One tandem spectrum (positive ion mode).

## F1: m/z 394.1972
120.0800	999 C8H10N+
229.1538	654 C11H21N2O3+ loss of C8H7NO3
136.0751	648 C8H10NO+
309.1789	495 C16H25N2O4+ loss of C3H3NO2
201.1216	478 C9H17N2O3+ loss of C10H11NO3
166.0853	477 C9H12NO2+
110.0707	447 C5H8N3+
231.1138	268
180.1000	261 C10H14NO2+
129.1028	257 C6H13N2O+
186.0913	251 C12H12NO+
235.1087	247
227.1743	232 C12H23N2O2+ loss of C7H5NO4
277.1180	230 C14H17N2O4+ loss of C5H11NO2
272.1945	226
127.1212	225 C7H15N2+
175.1224	218 C11H15N2+
229.1163	218 C10H17N2O4+ loss of C9H11NO2
185.1614	215
156.0764	208 C6H10N3O2+
217.1324	206 C13H17N2O+ loss of C6H11NO5
150.0911	200 C9H12NO+
Tentative composition C19H28N3O6+. A better scan would help confirm this. RT = 197 s.
Candidates for C19H27N3O6 [M+H]+, with the chance of each: 12% Leu-Asp-Phe, CC(C)CC(N)C(=O)NC(CC(=O)O)C(=O)NC(Cc1ccccc1)C(=O)O | 8% Ile-Asp-Phe, CCC(C)C(N)C(=O)NC(CC(=O)O)C(=O)NC(Cc1ccccc1)C(=O)O | 80% none of these

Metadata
Organisms in the study include: Homo sapiens, Rattus norvegicus
Instrument: maXis
Preparation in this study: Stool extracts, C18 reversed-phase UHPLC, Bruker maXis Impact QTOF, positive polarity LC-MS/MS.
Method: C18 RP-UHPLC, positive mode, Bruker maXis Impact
Material: stool
Project: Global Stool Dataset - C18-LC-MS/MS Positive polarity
